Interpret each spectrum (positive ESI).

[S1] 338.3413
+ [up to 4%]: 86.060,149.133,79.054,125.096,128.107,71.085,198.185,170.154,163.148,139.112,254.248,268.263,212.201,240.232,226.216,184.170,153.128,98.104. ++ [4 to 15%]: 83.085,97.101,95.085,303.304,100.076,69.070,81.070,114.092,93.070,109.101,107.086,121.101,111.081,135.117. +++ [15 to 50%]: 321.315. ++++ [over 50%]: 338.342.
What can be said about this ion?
C22H44NO+; most likely C22H43NO as [M+H]+. No structure assigned. Likely class: Fatty Acyls. RT 17.7 min.
Fragment ions: 338.342: C22H44NO+ precursor; 321.315: C22H41O+; 303.304: C22H39+; 268.263: C17H34NO+; 254.248: C16H32NO+; 240.232: C15H30NO+; 226.216: C14H28NO+; 212.201: C13H26NO+; 198.185: C12H24NO+; 184.170: C11H22NO+; 170.154: C10H20NO+; 163.148: C12H19+; 153.128: C10H17O+; 149.133: C11H17+; 139.112: C9H15O+; 135.117: C10H15+; 128.107: C7H14NO+; 125.096: C8H13O+; 121.101: C9H13+; 114.092: C6H12NO+; 111.081: C7H11O+; 109.101: C8H13+; 107.086: C8H11+; 100.076: C5H10NO+; 97.101: C7H13+; 95.085: C7H11+; 93.070: C7H9+; 86.060: C4H8NO+; 83.085: C6H11+; 81.070: C6H9+; 79.054: C6H7+; 71.085: C5H11+; 69.070: C5H9+

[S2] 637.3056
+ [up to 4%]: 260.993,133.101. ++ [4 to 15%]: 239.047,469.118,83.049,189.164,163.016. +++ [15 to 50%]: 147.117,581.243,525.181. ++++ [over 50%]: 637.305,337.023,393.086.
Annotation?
Tentatively CC(C)(C)c1ccc(OP2(=O)OCC3(CO2)COP(=O)(Oc2ccc(C(C)(C)C)cc2C(C)(C)C)OC3)c(C(C)(C)C)c1 (C33H50O8P2, [M+H]+). RT 15.7 min.
Fragment ions: 637.305: C33H51O8P2+ precursor; 581.243: C29H43O8P2+; 525.181: C25H35O8P2+; 469.118: C21H27O8P2+; 393.086: C15H23O8P2+; 239.047: C11H12O4P+; 189.164: C14H21+; 163.016: C5H8O4P+; 147.117: C11H15+; 83.049: C5H7O+
Structure candidates for C33H50O8P2 [M+H]+, most likely first: CC(C)(C)c1ccc(OP2(=O)OCC3(CO2)COP(=O)(Oc2ccc(C(C)(C)C)cc2C(C)(C)C)OC3)c(C(C)(C)C)c1 64%; other 36%

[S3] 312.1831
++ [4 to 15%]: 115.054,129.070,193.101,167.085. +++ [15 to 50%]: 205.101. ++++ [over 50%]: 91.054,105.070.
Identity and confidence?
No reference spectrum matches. No formula scored well. Low-mass fragments fit 105.070 C8H9+, 91.054 C7H7+. RT 13.2 min.

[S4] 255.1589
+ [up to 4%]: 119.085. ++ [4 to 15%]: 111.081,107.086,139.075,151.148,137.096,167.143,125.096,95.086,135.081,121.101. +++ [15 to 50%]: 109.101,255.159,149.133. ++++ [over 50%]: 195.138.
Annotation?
C14H23O4+; most likely C14H22O4 as [M+H]+. No structure assigned. RT 8.4 min.
Fragment ions: 255.159: C14H23O4+ precursor; 195.138: C12H19O2+; 167.143: C11H19O+; 151.148: C11H19+; 149.133: C11H17+; 139.075: C8H11O2+; 137.096: C9H13O+; 135.081: C9H11O+; 125.096: C8H13O+; 121.101: C9H13+; 111.081: C7H11O+; 109.101: C8H13+; 107.086: C8H11+; 95.086: C7H11+

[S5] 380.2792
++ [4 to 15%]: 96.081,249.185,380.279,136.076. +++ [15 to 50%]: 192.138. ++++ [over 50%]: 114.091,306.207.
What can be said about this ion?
C22H38NO4+; most likely C22H37NO4 as [M+H]+. No structure assigned. RT 8.5 min.
Fragment ions: 380.279: C22H38NO4+ precursor; 306.207: C18H28NO3+; 249.185: C16H25O2+; 192.138: C12H18NO+; 136.076: C8H10NO+; 114.091: C6H12NO+; 96.081: C6H10N+

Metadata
Acquired on: impact II
Run type: blank
Study: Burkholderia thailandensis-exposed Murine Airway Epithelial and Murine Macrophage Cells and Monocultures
